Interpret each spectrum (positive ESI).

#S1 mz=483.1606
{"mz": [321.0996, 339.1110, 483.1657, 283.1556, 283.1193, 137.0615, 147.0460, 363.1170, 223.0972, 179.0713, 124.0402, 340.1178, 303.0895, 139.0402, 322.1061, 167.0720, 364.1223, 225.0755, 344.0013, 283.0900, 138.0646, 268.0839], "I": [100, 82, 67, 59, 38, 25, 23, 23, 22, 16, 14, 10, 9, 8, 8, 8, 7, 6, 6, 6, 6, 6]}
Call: By mass alone: 124.0402 C6H6NO2+. Elutes at 1.4 min.

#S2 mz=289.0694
{"mz": [139.0389, 123.0439, 147.0439, 165.0545, 207.0650, 161.0594, 151.0388, 179.0701, 163.0387, 119.0491, 95.0490], "I": [100, 57, 18, 17, 9, 5, 3, 3, 3, 2, 2], "ann": ["C7H7O3+ (C8H6O3 lost)", "C7H7O2+ (C8H6O4 lost)", "C9H7O2+ (C6H6O4 lost)", "C9H9O3+ (C6H4O3 lost)", "C11H11O4+ (C4H2O2 lost)", "C10H9O2+ (C5H4O4 lost)", "", "", "", "", ""]}
Call: C15H13O6+; most likely C15H12O6 as [M+H]+. No structure assigned. Likely class: Flavonoids. Estimated probability 0.80. Elutes at 1.3 min.
Chance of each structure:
  O=C1C=CC(C2Oc3cc(O)cc(O)c3CC2O)=CC1=O as [M+H]+, p=18%
  Epigallocatechin, Oc1cc(O)c2c(c1)OC(c1cc(O)c(O)c(O)c1)C(O)C2 as [M+H-H2O]+, p=5%
  Oc1ccc2c(c1)OC1c3c(O)cc(O)cc3OC2C1O as [M+H]+, p=3%
  not listed, p=74%

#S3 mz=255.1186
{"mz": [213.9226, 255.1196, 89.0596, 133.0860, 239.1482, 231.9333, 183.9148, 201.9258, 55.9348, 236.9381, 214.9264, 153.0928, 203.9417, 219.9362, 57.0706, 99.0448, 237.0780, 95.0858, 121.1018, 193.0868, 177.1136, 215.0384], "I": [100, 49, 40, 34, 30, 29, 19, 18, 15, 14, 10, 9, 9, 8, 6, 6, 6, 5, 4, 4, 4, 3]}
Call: Tentative composition C11H20NaO5+. This spectrum alone may not be enough to confirm it. Much of the strong signal is not assigned to this ion. Elutes at 0.9 min.

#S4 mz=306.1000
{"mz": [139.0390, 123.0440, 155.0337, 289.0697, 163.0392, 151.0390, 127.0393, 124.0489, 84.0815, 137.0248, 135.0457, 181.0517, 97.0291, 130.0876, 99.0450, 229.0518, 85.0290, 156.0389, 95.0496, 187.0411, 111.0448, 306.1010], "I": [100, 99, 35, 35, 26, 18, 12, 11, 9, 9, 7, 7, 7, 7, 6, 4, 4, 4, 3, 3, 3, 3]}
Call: By mass alone: 99.0450 C5H7O2+, 97.0291 C5H5O2+, 84.0815 C5H10N+. Elutes at 1.4 min.

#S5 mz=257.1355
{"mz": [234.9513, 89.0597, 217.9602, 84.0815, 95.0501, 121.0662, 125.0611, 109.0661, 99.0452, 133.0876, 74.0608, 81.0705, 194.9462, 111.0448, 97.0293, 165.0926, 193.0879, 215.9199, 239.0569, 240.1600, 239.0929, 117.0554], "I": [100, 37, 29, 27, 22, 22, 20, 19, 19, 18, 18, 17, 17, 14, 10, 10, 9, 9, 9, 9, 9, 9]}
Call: By mass alone: 89.0597 C4H9O2+, 81.0705 C6H9+, 74.0608 C3H8NO+. Elutes at 0.7 min.

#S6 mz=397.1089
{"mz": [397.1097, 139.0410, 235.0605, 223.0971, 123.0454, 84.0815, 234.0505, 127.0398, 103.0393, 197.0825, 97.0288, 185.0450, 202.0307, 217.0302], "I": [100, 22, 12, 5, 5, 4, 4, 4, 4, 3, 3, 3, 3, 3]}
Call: By mass alone: 103.0393 C4H7O3+, 84.0815 C5H10N+. Elutes at 1.4 min.

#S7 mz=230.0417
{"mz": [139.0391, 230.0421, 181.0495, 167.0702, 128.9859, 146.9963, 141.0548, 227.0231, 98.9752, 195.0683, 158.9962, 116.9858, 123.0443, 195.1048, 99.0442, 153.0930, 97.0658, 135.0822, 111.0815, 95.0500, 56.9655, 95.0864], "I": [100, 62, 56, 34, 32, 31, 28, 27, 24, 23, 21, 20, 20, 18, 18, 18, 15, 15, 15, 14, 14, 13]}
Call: By mass alone: 95.0500 C6H7O+. Elutes at 1.3 min.

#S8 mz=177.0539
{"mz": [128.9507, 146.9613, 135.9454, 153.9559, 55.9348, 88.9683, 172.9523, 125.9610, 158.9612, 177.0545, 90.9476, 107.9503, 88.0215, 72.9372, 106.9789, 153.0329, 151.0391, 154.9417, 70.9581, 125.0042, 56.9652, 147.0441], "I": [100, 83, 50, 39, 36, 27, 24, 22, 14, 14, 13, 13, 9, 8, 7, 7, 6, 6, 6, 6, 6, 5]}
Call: Tentative composition C10H9O3+. This ion alone may not settle the call. Much of the strong signal is not assigned to this ion. Elutes at 0.8 min.

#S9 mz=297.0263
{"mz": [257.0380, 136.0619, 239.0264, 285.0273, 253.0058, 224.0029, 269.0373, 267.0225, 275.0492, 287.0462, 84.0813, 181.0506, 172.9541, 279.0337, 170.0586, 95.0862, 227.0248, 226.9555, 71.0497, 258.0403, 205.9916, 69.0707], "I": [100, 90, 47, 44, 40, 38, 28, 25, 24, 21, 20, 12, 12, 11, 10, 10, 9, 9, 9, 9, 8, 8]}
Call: By mass alone: 95.0862 C7H11+, 84.0813 C5H10N+, 71.0497 C4H7O+, 69.0707 C5H9+. Elutes at 0.8 min.

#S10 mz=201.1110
{"mz": [99.0440, 183.1016, 165.0910, 155.1065, 127.0754, 137.0962, 123.0804, 141.0911, 95.0854, 125.0597, 184.1357, 81.0699, 71.0493, 119.0856, 184.1056, 97.0648, 93.0699, 128.9509, 100.0483, 109.1012, 147.0804, 146.9611], "I": [100, 59, 31, 27, 21, 19, 17, 16, 13, 13, 11, 10, 9, 8, 8, 8, 8, 7, 7, 6, 6, 5], "ann": ["C5H7O2+ (C5H10O2 lost)", "C10H15O3+ (H2O lost)", "C10H13O2+ (2 H2O lost)", "C9H15O2+ (CH2O2 lost)", "C7H11O2+ (C3H6O2 lost)", "C9H13O+ (CH2O2 + H2O lost)", "", "C8H13O2+ (C2H4O2 lost)", "C7H11+ (C3H6O4 lost)", "C7H9O2+ (C3H8O2 lost)", "", "C6H9+ (C4H8O4 lost)", "C4H7O+ (C6H10O3 lost)", "C9H11+ (CH6O4 lost)", "", "C6H9O+ (C4H8O3 lost)", "C7H9+ (C3H8O4 lost)", "", "", "C8H13+ (C2H4O4 lost)", "C10H11O+ (3 H2O lost)", ""]}
Call: Composition C10H17O4+; not identified further. A better scan would help confirm this. Estimated probability 0.96. Elutes at 1.3 min.

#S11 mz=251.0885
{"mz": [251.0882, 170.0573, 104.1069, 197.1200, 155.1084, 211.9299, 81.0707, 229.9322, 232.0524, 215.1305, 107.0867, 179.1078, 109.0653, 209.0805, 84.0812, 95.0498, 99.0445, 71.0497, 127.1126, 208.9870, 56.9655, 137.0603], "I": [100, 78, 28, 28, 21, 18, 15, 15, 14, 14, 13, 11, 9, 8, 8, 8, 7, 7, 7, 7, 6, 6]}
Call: By mass alone: 127.1126 C8H15O+, 109.0653 C7H9O+, 107.0867 C8H11+, 104.1069 C5H14NO+, 95.0498 C6H7O+, 81.0707 C6H9+, 71.0497 C4H7O+. Elutes at 0.7 min.

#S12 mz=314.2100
{"mz": [314.2061, 110.0713, 268.2018, 149.0597, 216.1231, 156.0770, 297.0433, 95.0609, 172.9530, 125.0972, 99.0447, 297.1331, 269.2083, 217.0757, 137.0609, 279.0298, 199.0654, 87.0446, 84.0811, 107.0867, 109.1018, 210.1408], "I": [100, 37, 28, 28, 23, 21, 19, 10, 7, 5, 5, 5, 4, 4, 4, 4, 4, 4, 4, 3, 3, 3], "ann": ["C15H28N3O4+ precursor", "C5H8N3+", "C14H26N3O2+ (CH2O2 lost)", "C9H9O2+ (C6H19N3O2 lost)", "C10H18NO4+ (C5H10N2 lost)", "C6H10N3O2+ (C9H18O2 lost)", "", "C5H7N2+", "", "", "C5H7O2+", "", "", "", "", "", "", "C4H7O2+", "C5H10N+", "C8H11+", "C8H13+", ""]}
Call: Tentative composition C15H28N3O4+. Estimated probability 0.74. Elutes at 0.8 min.

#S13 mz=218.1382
{"mz": [172.1331, 194.9435, 154.1226, 172.9527, 196.9401, 190.9651, 109.1012, 195.9435, 155.1281, 154.9420, 218.1418, 173.1391, 200.1279, 183.1044, 186.0578, 56.0499, 183.0652, 212.9579, 176.9354, 155.0722, 95.0865, 158.0834], "I": [100, 89, 86, 43, 18, 16, 15, 13, 11, 10, 9, 9, 8, 7, 7, 7, 6, 6, 6, 5, 4, 4], "ann": ["C9H18NO2+ (CH2O2 lost)", "", "C9H16NO+ (CH2O2 + H2O lost)", "", "", "", "C8H13+ (C2H7NO4 lost)", "", "", "", "", "", "C10H18NO3+ (H2O lost)", "", "", "C3H6N+ (C7H14O4 lost)", "", "", "", "", "C7H11+ (C3H9NO4 lost)", ""]}
Call: Composition C10H20NO4+; not identified further. Likely class: Carboxylic acids and derivatives. A better scan would help confirm this. Estimated probability 0.98. Elutes at 0.9 min.

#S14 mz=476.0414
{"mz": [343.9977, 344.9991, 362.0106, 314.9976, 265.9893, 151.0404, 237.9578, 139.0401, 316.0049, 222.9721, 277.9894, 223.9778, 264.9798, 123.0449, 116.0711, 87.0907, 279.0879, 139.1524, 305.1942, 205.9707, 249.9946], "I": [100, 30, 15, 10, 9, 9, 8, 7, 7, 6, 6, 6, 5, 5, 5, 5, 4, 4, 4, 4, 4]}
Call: Precursor loses C5H8O4 to 343.9977. By mass alone: 123.0449 C7H7O2+. Elutes at 1.2 min.

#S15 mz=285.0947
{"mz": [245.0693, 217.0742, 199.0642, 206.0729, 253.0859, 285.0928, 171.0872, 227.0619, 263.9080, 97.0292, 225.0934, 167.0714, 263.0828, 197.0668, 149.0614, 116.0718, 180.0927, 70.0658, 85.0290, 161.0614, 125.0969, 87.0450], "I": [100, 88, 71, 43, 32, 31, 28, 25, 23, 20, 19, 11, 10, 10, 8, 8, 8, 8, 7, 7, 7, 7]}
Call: By mass alone: 97.0292 C5H5O2+, 87.0450 C4H7O2+, 85.0290 C4H5O2+, 70.0658 C4H8N+. Elutes at 0.8 min.

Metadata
Source: Homo sapiens
Acquired on: Q Exactive
Preparation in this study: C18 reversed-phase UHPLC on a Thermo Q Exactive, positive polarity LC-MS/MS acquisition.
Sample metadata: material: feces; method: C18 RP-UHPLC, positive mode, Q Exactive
Title: ONR HumanStudy
